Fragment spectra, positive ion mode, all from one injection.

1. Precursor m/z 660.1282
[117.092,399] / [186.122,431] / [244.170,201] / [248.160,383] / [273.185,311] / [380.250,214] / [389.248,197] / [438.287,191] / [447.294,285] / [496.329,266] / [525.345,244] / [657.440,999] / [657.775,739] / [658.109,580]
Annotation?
Small ions: 117.092 C6H13O2+. Elutes at 10.0 min.

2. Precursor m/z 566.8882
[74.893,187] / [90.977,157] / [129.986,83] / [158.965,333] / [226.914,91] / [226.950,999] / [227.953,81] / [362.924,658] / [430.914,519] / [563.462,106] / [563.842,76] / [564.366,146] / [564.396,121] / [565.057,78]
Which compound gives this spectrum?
Likely inorganic or metal-containing ion. This scan alone may not settle the call. Elutes at 10.0 min.

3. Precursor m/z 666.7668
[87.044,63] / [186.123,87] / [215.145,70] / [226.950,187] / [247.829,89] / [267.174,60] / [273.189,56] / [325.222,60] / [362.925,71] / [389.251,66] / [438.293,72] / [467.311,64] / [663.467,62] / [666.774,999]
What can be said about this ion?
Likely inorganic or metal-containing ion. This scan alone may not settle the call. Elutes at 10.0 min.

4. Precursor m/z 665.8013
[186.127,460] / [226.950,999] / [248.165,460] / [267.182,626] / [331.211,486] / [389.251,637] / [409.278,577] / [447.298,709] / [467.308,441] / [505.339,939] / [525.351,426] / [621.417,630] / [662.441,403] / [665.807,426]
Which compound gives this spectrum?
Likely inorganic or metal-containing ion. This scan alone may not settle the call. Elutes at 10.0 min.

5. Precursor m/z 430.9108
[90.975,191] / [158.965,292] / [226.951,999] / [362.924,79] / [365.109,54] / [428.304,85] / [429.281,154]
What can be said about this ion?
Likely inorganic or metal-containing ion. Elutes at 10.0 min.

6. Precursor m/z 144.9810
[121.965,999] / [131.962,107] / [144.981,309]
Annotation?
Likely inorganic or metal-containing ion. Elutes at 10.1 min.

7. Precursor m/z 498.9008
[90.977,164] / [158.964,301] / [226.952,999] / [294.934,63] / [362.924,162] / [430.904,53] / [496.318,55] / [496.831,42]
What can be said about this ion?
Likely inorganic or metal-containing ion. Elutes at 10.1 min.

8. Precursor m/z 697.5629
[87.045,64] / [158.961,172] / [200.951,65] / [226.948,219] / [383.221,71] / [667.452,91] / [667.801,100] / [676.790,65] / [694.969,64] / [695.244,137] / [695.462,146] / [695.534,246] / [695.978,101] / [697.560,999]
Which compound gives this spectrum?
Likely inorganic or metal-containing ion. Elutes at 10.1 min.

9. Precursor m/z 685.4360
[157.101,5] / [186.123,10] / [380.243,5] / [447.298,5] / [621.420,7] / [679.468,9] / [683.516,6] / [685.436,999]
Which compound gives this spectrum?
Best ion formula, uncertain: C42H63NaO4P+. Another ion of the same compound would help confirm this. Elutes at 10.2 min.

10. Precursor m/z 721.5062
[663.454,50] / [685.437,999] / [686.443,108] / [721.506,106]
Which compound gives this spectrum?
Best ion formula, uncertain: C44H70N2O4P+. Another ion of the same compound would help confirm this. Some main peaks are unassigned, so the spectrum may be mixed. Elutes at 10.3 min.

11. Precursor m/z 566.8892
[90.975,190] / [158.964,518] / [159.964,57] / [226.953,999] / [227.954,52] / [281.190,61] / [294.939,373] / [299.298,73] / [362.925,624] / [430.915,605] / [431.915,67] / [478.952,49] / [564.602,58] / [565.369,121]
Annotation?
Likely inorganic or metal-containing ion. Elutes at 10.4 min.

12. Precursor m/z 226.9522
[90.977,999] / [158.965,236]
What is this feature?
Probably not a sample metabolite as such: salt cluster ion, C3HO4F3Na3+. Elutes at 10.4 min.

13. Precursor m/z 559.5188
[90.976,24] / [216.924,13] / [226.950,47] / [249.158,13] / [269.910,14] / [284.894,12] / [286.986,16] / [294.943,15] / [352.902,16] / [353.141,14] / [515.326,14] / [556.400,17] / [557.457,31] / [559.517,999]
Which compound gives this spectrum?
The ion is C34H68N2NaO2+. Another ion of the same compound would help confirm this. Elutes at 10.4 min.

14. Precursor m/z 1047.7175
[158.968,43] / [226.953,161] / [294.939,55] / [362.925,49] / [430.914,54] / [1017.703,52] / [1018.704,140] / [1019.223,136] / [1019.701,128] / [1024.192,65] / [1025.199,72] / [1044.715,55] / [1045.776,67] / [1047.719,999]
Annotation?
Mass differences fit CH2O to 1017.703. Elutes at 10.4 min.

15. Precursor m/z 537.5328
[226.950,44] / [281.293,145] = C18H37N2+ / [282.278,999] = C18H36NO+ / [283.282,212] / [299.307,144] = C18H39N2O+ / [310.309,42] = C20H40NO+ / [537.533,479] = C34H69N2O2+ (precursor)
What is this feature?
[M+H]+ of C34H68N2O2; a weak lead is N-[2-(hexadecanoylamino)ethyl]hexadecanamide, CCCCCCCCCCCCCCCC(=O)NCCNC(=O)CCCCCCCCCCCCCCC or something close to it. This scan alone may not settle the call. Elutes at 10.4 min.
Candidates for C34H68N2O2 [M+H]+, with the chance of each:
- N-[2-(hexadecanoylamino)ethyl]hexadecanamide, CCCCCCCCCCCCCCCC(=O)NCCNC(=O)CCCCCCCCCCCCCCC (0.69)
- none of these (0.31)

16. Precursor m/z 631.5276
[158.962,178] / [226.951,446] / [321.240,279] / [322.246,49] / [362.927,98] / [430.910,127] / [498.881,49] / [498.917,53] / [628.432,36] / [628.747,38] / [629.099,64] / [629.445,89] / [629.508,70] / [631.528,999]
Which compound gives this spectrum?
Best ion formula, uncertain: C38H72NaO5+. This scan alone may not settle the call. Elutes at 10.5 min.

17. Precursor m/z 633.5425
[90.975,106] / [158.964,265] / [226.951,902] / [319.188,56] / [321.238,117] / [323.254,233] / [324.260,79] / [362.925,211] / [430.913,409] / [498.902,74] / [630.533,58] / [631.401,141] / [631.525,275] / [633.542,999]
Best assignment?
Likely inorganic or metal-containing ion. Elutes at 10.6 min.

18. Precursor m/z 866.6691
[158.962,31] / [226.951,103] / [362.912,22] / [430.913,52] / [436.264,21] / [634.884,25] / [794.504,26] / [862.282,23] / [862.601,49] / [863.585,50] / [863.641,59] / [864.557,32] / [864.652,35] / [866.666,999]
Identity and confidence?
Best ion formula, uncertain: C48H93NNaO10+. Another ion of the same compound would help confirm this. Elutes at 10.6 min.

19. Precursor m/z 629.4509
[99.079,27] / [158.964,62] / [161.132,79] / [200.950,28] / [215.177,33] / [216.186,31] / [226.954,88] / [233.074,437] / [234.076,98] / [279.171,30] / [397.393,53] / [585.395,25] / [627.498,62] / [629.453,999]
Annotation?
Best ion formula, uncertain: C37H61N2O6+. This scan alone may not settle the call. Elutes at 10.8 min.

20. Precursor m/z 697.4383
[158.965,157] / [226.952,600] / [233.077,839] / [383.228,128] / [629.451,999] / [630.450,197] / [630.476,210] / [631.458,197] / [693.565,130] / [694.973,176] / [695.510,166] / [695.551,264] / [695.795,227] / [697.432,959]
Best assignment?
Not annotated. Elutes at 10.8 min.

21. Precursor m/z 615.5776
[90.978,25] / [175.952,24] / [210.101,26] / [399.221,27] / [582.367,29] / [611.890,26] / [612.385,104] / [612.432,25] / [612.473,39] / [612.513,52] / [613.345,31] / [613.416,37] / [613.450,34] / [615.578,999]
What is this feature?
Best ion formula, uncertain: C38H76N2NaO2+. Another ion of the same compound would help confirm this. Elutes at 10.8 min.

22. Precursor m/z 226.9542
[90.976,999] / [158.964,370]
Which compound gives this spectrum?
Probably not a sample metabolite as such: salt cluster ion, C3HO4F3Na3+. Elutes at 10.8 min.

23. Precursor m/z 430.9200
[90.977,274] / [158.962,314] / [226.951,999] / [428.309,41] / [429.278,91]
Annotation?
Likely inorganic or metal-containing ion. Elutes at 10.8 min.

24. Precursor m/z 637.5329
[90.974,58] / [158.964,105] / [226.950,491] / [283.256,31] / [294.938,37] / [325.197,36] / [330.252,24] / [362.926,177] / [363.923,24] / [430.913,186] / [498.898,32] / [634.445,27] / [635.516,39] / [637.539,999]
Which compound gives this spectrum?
Likely inorganic or metal-containing ion. Elutes at 10.8 min.

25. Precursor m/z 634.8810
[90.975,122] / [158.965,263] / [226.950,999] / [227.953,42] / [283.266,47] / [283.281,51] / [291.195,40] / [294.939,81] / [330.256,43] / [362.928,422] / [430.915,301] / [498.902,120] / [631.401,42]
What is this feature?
Likely inorganic or metal-containing ion. Elutes at 11.0 min.

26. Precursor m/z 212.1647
[130.065,54] / [130.086,999] = C6H12NO2+ (C6H10 lost) / [131.090,111] / [212.164,446] = C12H22NO2+ (precursor)
Which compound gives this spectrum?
Ion C12H22NO2+, likely [M+H]+ of C12H21NO2; structure open. This scan alone may not settle the call. Elutes at 11.0 min.
Candidates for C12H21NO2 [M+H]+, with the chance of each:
- cyclohexyl piperidine-2-carboxylate, O=C(OC1CCCCC1)C1CCCCN1 (0.17)
- 1-cyclohexylpiperidine-2-carboxylic acid, O=C(O)C1CCCCN1C1CCCCC1 (0.07)
- none of these (0.76)

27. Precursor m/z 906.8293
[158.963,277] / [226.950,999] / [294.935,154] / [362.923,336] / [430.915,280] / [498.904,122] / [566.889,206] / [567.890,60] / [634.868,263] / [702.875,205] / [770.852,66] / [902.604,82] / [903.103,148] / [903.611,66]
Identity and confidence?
Probably not a sample metabolite as such: salt cluster ion, C13H13O26Na14+. This scan alone may not settle the call. Elutes at 11.0 min.

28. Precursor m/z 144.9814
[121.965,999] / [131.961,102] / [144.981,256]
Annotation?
Likely inorganic or metal-containing ion. Elutes at 11.0 min.

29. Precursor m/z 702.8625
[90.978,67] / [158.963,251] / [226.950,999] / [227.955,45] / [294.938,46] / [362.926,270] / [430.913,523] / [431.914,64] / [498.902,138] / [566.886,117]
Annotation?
Probably not a sample metabolite as such: salt cluster ion, C10H6O16F6Na9+. Elutes at 11.0 min.

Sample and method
Sample origin: Homo sapiens
Acquired on: maXis
Preparation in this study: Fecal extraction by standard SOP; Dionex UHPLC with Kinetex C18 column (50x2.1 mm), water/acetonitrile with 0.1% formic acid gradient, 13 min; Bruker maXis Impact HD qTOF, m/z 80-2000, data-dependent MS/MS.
Sample metadata: material: feces
Study: Danone fermentation study
Keywords: fecal, fermentation, fermented foods
